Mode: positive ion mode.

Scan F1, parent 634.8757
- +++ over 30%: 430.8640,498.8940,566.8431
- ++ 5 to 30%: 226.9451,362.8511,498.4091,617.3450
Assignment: Likely inorganic or metal-containing ion. Observed at 464 s.

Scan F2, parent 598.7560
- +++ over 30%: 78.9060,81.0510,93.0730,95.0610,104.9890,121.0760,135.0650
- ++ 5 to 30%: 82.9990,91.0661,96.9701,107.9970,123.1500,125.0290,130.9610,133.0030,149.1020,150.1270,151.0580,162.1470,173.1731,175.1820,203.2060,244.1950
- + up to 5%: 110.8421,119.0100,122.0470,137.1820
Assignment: Small ions: 150.1270 C10H16N+, 135.0650 C5H11O4+, 121.0760 C7H9N2+. Observed at 508 s.

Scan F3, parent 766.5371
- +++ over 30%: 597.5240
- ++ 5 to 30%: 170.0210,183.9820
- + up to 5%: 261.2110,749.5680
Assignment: Best ion formula, uncertain: C43H77NO8P+. Observed at 497 s.
Peaks: 170.0210 = C3H9NO5P+; 597.5240 = C40H69O3+

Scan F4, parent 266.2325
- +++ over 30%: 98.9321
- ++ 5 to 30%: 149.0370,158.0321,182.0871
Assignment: Best ion formula, uncertain: C13H32NO4+. This ion alone may not settle the call. Much of the strong signal is not assigned to this ion. Observed at 558 s.

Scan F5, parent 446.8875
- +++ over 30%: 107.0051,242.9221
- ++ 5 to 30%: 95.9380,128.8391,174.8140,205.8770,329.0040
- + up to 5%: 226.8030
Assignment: Likely inorganic or metal-containing ion. Observed at 529 s.

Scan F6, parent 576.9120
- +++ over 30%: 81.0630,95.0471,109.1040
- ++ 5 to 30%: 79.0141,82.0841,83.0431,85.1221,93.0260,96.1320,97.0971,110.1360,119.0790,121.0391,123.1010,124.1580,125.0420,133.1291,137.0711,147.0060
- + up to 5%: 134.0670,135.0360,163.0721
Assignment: Small ions: 137.0711 C7H9N2O+, 121.0391 C6H5N2O+. Observed at 554 s.

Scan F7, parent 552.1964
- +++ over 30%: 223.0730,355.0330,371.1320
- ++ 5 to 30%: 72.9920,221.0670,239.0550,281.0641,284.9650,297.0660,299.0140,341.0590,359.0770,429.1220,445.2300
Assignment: Likely siloxane background ion. A better scan would help confirm this. Observed at 454 s.

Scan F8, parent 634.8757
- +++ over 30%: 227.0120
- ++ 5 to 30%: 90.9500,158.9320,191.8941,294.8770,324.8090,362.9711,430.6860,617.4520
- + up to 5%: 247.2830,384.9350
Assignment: Likely inorganic or metal-containing ion. Observed at 546 s.

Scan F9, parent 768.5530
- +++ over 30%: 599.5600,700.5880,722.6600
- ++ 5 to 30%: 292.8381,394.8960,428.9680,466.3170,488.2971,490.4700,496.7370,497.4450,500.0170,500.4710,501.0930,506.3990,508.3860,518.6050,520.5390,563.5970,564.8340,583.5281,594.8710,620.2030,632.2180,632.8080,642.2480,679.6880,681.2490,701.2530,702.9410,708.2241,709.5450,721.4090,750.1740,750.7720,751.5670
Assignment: Best ion formula, uncertain: C43H79NO8P+. Much of the strong signal is not assigned to this ion. Observed at 516 s.

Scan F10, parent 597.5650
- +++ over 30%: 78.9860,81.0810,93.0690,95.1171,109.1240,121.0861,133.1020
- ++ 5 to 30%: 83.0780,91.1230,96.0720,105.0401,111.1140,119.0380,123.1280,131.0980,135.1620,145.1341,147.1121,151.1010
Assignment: Small ions: 147.1121 C6H15N2O2+, 121.0861 C5H13O3+. Observed at 504 s.

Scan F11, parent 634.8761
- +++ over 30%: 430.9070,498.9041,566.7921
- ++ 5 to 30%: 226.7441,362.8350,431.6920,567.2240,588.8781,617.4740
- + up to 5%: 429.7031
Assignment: Likely inorganic or metal-containing ion. Observed at 485 s.

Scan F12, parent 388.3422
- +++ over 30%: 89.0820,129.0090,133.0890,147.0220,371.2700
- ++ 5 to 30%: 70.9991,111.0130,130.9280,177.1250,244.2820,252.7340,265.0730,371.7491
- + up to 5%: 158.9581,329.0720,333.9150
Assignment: Best ion formula, uncertain: C22H46NO4+. A better scan would help confirm this. Much of the strong signal is not assigned to this ion. Observed at 550 s.

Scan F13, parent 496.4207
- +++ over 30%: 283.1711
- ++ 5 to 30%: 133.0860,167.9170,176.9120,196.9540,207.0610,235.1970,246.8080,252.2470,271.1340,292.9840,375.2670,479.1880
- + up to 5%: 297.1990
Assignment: C26H58NO7+; most likely C26H54O7 as [M+NH4]+. No structure assigned. Much of the strong signal is not assigned to this ion. Observed at 547 s.

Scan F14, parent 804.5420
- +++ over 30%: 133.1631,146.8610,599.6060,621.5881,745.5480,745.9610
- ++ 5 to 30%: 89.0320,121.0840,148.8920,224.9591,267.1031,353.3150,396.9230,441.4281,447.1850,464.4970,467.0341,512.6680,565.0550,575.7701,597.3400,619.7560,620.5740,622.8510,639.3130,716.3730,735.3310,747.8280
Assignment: Best ion formula, uncertain: C44H78NNaO8P+. What was isolated is the M+2 isotope of that ion. Observed at 491 s.

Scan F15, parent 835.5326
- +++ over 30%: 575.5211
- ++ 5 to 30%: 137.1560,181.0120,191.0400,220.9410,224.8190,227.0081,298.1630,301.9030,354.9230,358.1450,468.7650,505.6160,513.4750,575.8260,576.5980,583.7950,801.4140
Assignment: Best ion formula, uncertain: C43H80O13P+. This ion alone may not settle the call. Observed at 536 s.

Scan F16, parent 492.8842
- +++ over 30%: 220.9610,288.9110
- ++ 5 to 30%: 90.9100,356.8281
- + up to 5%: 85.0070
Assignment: Likely inorganic or metal-containing ion. Observed at 464 s.

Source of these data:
Organism or sample type: Komagataella phaffii
Acquired on: Orbitrap ID-X
Study design: Lipidomics of the yeast Komagataella phaffii by reverse-phase LC-MS/MS and MSn on an Orbitrap ID-X. The data set serves lipid annotation using MS3 fragmentation; no experimental groups are compared.
Material: yeast cells
Method: reverse phase, positive mode, MSn (MS3) on Orbitrap ID-X
Title: Komagataella phaffii lipids RP IDX
Tags: yeast, RP, lipids
MassIVE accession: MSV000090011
